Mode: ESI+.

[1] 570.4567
59.0613 98
73.0292 4 C3H5O2+
88.1127 40
89.0603 100 C4H9O2+
91.9281 19
91.9343 11
95.0859 4
102.1281 5
133.0865 49 C6H13O3+
177.1121 16 C8H17O4+
184.0742 5
227.1999 4
371.2279 60 C16H35O9+
372.2292 4
434.7141 4
448.7833 4
513.7261 4
570.4573 18 C29H64NO9+ (precursor)
-> Tentative composition C29H64NO9+. This spectrum alone may not be enough to confirm it. It comes off at 5.1 min.

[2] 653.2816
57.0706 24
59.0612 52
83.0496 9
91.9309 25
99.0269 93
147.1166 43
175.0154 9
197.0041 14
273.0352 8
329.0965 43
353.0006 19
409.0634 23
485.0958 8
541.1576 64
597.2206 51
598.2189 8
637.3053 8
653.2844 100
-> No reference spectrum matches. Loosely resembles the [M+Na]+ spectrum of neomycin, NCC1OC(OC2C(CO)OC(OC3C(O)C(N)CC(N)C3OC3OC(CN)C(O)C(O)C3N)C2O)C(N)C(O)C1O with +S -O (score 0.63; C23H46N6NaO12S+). Formula: undetermined. Losses from the precursor: C4H8 to 597.2206. Fragments with one fitting formula: 59.0612 C2H7N2+, 57.0706 C4H9+. It comes off at 5.2 min.

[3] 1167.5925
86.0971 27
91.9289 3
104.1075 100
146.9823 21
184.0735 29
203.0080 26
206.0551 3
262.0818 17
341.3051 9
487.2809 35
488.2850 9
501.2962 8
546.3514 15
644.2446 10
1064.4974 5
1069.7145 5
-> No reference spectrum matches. Formula: undetermined. Fragments with one fitting formula: 104.1075 C5H14NO+, 86.0971 C5H12N+. Commonly read as 104.1075 (choline), though other structures fit. It comes off at 5.0 min.

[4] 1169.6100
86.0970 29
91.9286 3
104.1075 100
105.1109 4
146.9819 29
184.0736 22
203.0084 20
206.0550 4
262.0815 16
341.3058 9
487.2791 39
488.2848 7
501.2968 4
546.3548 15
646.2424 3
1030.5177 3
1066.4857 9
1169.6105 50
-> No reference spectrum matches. Formula: undetermined. Fragments with one fitting formula: 104.1075 C5H14NO+, 86.0970 C5H12N+. Commonly read as 104.1075 (choline), though other structures fit. It comes off at 5.0 min.

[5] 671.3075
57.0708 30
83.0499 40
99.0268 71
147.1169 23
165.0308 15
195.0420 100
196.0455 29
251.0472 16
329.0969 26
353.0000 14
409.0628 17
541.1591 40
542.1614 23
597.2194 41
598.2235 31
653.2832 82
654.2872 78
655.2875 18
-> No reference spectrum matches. Formula: undetermined. Losses from the precursor: NH3 to 654.2872. Fragments with one fitting formula: 147.1169 C11H15+, 83.0499 C5H7O+, 57.0708 C4H9+. It comes off at 5.2 min.

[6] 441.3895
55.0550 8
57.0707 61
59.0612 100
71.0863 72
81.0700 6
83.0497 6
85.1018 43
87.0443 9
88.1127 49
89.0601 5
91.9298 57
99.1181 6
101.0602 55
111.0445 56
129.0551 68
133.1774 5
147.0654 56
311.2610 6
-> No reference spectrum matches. Formula: undetermined. Fragments with one fitting formula: 99.1181 C7H15+, 89.0601 C4H9O2+, 88.1127 C5H14N+, 87.0443 C4H7O2+, 85.1018 C6H13+, 81.0700 C6H9+, 71.0863 C5H11+, 59.0612 C2H7N2+, 57.0707 C4H9+, 55.0550 C4H7+. It comes off at 4.9 min.

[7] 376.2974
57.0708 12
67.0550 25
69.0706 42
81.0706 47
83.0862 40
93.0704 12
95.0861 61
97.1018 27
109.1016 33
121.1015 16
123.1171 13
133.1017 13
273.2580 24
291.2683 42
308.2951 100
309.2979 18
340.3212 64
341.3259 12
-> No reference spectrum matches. Formula: undetermined. Losses from the precursor: HCl to 340.3212. Fragments with one fitting formula: 133.1017 C10H13+, 123.1171 C9H15+, 121.1015 C9H13+, 109.1016 C8H13+, 97.1018 C7H13+, 95.0861 C7H11+, 93.0704 C7H9+, 83.0862 C6H11+, 81.0706 C6H9+, 69.0706 C5H9+, 67.0550 C5H7+, 57.0708 C4H9+. It comes off at 5.1 min.

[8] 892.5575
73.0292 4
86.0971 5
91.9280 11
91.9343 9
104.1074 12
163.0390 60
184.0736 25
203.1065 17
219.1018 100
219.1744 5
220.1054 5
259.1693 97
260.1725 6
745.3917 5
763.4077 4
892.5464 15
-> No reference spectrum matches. Formula: undetermined. Fragments with one fitting formula: 104.1074 C5H14NO+, 86.0971 C5H12N+. It comes off at 5.0 min.

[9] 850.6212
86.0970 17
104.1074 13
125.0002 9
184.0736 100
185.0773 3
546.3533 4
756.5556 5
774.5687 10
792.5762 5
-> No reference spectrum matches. Formula: undetermined. Fragments with one fitting formula: 104.1074 C5H14NO+, 86.0970 C5H12N+. It comes off at 5.0 min.

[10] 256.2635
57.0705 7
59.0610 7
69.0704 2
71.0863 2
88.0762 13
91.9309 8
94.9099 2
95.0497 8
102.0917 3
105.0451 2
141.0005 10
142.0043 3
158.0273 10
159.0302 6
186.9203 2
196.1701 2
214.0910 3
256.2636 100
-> Ion C16H34NO+, likely [M+H]+ of C16H33NO; structure open. It comes off at 5.0 min.

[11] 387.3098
57.0343 82 C3H5O+
57.0708 61 C4H9+
59.0610 19
67.0549 22 C5H7+
71.0863 68 C5H11+
75.0448 100 C3H7O2+
81.0706 33 C6H9+
83.0861 28 C6H11+
85.1019 43 C6H13+
89.0602 24
91.9302 49
95.0860 52 C7H11+
109.1016 30 C8H13+
129.0544 19 C6H9O3+
131.0705 44 C6H11O3+
133.0864 20
239.2374 43 C16H31O+
387.3112 65 C22H43O5+ (precursor)
-> Ion C22H43O5+, likely [M+H]+ of C22H42O5; structure open. It comes off at 4.9 min.

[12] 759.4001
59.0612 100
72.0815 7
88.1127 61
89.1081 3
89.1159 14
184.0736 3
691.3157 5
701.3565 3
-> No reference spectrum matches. Formula: undetermined. Fragments with one fitting formula: 88.1127 C5H14N+, 72.0815 C4H10N+, 59.0612 C2H7N2+. It comes off at 4.9 min.

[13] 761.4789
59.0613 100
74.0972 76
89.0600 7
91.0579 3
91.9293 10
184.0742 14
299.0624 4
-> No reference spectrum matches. Formula: undetermined. Fragments with one fitting formula: 89.0600 C4H9O2+, 74.0972 C4H12N+, 59.0613 C2H7N2+. It comes off at 5.2 min.

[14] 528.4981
57.0708 26 C4H9+
59.0613 100
71.0863 33 C5H11+
85.1018 22 C6H13+
88.1127 11
89.0604 4
101.0602 10 C5H9O2+
104.1076 8
111.0445 11 C6H7O2+
129.0549 15 C6H9O3+
147.0651 10 C6H11O4+
156.0108 4
184.0736 4
185.0770 4
186.0783 4
311.2584 15
329.2687 5 C19H37O4+
511.4736 6 C32H63O4+ (loss of NH3)
-> Ion C32H66NO4+, likely [M+NH4]+ of C32H62O4; structure open. Likely class: Fatty Acyls. It comes off at 5.2 min.
Structure candidates for C32H62O4 [M+NH4]+, most likely first: bis(11-methyldodecyl) hexanedioate, CC(C)CCCCCCCCCCOC(=O)CCCCC(=O)OCCCCCCCCCCC(C)C (0.16) | ditridecyl hexanedioate, CCCCCCCCCCCCCOC(=O)CCCCC(=O)OCCCCCCCCCCCCC (0.12) | something else (0.72)

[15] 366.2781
67.0550 18 C5H7+
69.0706 61 C5H9+
81.0705 39 C6H9+
83.0862 62 C6H11+
88.1127 35
95.0861 36 C7H11+
97.1017 62 C7H13+
109.1015 27 C8H13+
111.1172 32 C8H15+
119.0858 17 C9H11+
133.1015 24 C10H13+
147.1168 19 C11H15+
149.1327 17 C11H17+
161.1325 18 C12H17+
245.2264 56
263.2370 100
264.2404 19
281.2476 47
-> Tentative composition C19H41ClNO3+. This ion alone may not settle the call. It comes off at 5.2 min.

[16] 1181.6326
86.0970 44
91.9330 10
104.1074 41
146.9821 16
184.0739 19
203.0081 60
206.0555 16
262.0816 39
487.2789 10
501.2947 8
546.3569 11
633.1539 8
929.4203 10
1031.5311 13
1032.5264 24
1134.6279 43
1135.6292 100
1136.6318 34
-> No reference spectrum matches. Formula: undetermined. Losses from the precursor: CH2O2 to 1135.6292. Fragments with one fitting formula: 104.1074 C5H14NO+, 86.0970 C5H12N+. Commonly read as 104.1074 (choline), though other structures fit. It comes off at 5.0 min.

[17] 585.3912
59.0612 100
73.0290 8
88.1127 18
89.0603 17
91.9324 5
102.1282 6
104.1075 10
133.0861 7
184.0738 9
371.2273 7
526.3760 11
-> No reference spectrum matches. Formula: undetermined. Fragments with one fitting formula: 104.1075 C5H14NO+, 102.1282 C6H16N+, 89.0603 C4H9O2+, 88.1127 C5H14N+, 73.0290 C3H5O2+, 59.0612 C2H7N2+. Commonly read as 89.0603 (polyethylene glycol unit), though other structures fit. It comes off at 5.1 min.

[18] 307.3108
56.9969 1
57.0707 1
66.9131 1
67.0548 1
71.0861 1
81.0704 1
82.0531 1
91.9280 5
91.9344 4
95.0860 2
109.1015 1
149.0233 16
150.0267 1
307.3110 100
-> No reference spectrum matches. Formula: undetermined. Fragments with one fitting formula: 109.1015 C8H13+, 95.0860 C7H11+, 81.0704 C6H9+, 71.0861 C5H11+. It comes off at 5.0 min.

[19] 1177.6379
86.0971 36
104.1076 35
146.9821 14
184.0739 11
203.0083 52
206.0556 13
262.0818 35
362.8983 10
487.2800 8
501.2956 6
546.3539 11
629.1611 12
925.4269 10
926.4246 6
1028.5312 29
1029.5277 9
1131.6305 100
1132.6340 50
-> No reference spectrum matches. Formula: undetermined. Fragments with one fitting formula: 104.1076 C5H14NO+, 86.0971 C5H12N+. Commonly read as 104.1076 (choline), though other structures fit. It comes off at 4.9 min.

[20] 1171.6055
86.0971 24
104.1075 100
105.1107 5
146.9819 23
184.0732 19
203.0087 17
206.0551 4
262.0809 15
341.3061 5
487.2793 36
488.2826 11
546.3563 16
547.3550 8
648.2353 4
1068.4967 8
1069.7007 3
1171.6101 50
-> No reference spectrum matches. Formula: undetermined. Fragments with one fitting formula: 104.1075 C5H14NO+, 86.0971 C5H12N+. Commonly read as 104.1075 (choline), though other structures fit. It comes off at 4.9 min.

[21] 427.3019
57.0707 5 C4H9+
59.0610 3
71.0863 5 C5H11+
81.0704 1 C6H9+
85.0290 12 C4H5O2+
85.1017 2 C6H13+
88.1124 3
89.0602 1
91.9279 1
91.9338 2
95.0859 1 C7H11+
97.1015 1 C7H13+
101.0600 4 C5H9O2+
111.0443 4 C6H7O2+
129.0547 5 C6H9O3+
147.0650 2 C6H11O4+
324.3263 3
427.3032 100 C22H44NaO6+ (precursor)
-> Ion C22H44NaO6+, likely [M+Na]+ of C22H44O6; structure open. Likely class: Glycerolipids. This ion alone may not settle the call. It comes off at 4.9 min.

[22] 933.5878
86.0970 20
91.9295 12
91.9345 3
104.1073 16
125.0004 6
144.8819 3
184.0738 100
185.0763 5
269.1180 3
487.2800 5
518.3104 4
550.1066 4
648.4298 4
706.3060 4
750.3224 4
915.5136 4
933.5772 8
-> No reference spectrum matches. Formula: undetermined. Fragments with one fitting formula: 104.1073 C5H14NO+, 86.0970 C5H12N+. Commonly read as 104.1073 (choline), though other structures fit. It comes off at 5.0 min.

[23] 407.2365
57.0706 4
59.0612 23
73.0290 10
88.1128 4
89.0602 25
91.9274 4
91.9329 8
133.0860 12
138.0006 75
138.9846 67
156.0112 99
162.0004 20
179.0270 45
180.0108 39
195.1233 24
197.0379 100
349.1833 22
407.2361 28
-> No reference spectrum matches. Formula: undetermined. Fragments with one fitting formula: 89.0602 C4H9O2+, 73.0290 C3H5O2+, 59.0612 C2H7N2+. Commonly read as 89.0602 (polyethylene glycol unit), though other structures fit. It comes off at 5.1 min.

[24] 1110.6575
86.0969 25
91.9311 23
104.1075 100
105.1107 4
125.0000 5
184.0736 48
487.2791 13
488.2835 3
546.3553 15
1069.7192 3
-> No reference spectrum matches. Formula: undetermined. Fragments with one fitting formula: 104.1075 C5H14NO+, 86.0969 C5H12N+. Commonly read as 104.1075 (choline), though other structures fit. It comes off at 5.0 min.

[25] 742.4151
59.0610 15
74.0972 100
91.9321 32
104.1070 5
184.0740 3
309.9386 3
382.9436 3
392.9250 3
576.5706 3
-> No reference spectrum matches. Formula: undetermined. Fragments with one fitting formula: 104.1070 C5H14NO+, 74.0972 C4H12N+, 59.0610 C2H7N2+. It comes off at 5.0 min.

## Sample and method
Species: Homo sapiens
MS platform: Q-Exactive
Preparation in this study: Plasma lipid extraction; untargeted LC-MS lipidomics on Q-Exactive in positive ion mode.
Clinical group: normal control
Material: plasma
Method: positive mode LC-MS, Q-Exactive
Data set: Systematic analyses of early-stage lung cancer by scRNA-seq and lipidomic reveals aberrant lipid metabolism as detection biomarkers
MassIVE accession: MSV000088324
